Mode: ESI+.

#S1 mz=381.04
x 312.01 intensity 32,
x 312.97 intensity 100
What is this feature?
Likely inorganic or metal-containing ion. A better scan would help confirm this. Retention time: 26.6 min. Energy setting: 35.

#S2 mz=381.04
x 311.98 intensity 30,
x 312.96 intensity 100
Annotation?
Likely inorganic or metal-containing ion. A better scan would help confirm this. Retention time: 26.4 min. Energy setting: 35.

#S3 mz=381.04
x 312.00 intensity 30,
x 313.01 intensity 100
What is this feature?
Likely inorganic or metal-containing ion. A better scan would help confirm this. Retention time: 26.5 min. Energy setting: 35.

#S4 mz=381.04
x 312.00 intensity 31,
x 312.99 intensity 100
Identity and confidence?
Likely inorganic or metal-containing ion. A better scan would help confirm this. Retention time: 26.6 min. Energy setting: 35.

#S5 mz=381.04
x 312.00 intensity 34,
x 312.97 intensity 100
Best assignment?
Likely inorganic or metal-containing ion. A better scan would help confirm this. Retention time: 26.1 min. Energy setting: 35.

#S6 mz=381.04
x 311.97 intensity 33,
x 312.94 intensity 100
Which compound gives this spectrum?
Likely inorganic or metal-containing ion. A better scan would help confirm this. Retention time: 26.3 min. Energy setting: 35.

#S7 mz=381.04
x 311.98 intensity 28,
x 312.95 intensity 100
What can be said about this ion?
Likely inorganic or metal-containing ion. A better scan would help confirm this. Retention time: 26.4 min. Energy setting: 35.

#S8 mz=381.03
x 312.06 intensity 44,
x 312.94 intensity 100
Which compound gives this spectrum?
Likely inorganic or metal-containing ion. Retention time: 26.0 min. Energy setting: 35.

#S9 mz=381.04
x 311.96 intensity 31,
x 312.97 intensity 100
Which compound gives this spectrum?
Likely inorganic or metal-containing ion. Retention time: 26.2 min. Energy setting: 35.

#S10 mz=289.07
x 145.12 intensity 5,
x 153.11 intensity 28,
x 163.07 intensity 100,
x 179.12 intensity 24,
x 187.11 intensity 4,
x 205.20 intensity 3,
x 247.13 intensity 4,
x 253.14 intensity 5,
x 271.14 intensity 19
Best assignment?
The ion is C15H13O6+. A better scan would help confirm this. Retention time: 26.6 min. Energy setting: 35.

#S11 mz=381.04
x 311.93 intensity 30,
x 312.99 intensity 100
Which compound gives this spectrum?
Likely inorganic or metal-containing ion. Retention time: 26.6 min. Energy setting: 35.

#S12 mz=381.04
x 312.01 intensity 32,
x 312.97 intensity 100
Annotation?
Likely inorganic or metal-containing ion. A better scan would help confirm this. Retention time: 26.2 min. Energy setting: 35.

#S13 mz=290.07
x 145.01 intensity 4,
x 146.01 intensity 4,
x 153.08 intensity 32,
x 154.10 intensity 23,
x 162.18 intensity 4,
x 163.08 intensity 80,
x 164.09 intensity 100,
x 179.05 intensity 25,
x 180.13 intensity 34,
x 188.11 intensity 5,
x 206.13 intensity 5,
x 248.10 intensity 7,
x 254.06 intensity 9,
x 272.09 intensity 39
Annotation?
Tentative composition C15H13O6+. What was isolated is the M+1 isotope of that ion. Retention time: 26.1 min. Energy setting: 35.

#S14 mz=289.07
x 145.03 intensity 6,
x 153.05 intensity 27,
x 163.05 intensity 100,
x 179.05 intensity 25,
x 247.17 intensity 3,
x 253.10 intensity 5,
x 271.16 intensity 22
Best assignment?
The ion is C15H13O6+. A better scan would help confirm this. Retention time: 26.1 min. Energy setting: 35.

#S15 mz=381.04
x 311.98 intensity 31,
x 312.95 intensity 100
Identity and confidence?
Likely inorganic or metal-containing ion. A better scan would help confirm this. Retention time: 26.4 min. Energy setting: 35.

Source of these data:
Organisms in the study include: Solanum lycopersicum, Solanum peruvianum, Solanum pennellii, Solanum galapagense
Instrument: LTQ-FT (Thermo Fisher Scientific)
Run details: tissue: fruit; cultivar: Micro-Tom; organism: Solanum lycopersicum
Title: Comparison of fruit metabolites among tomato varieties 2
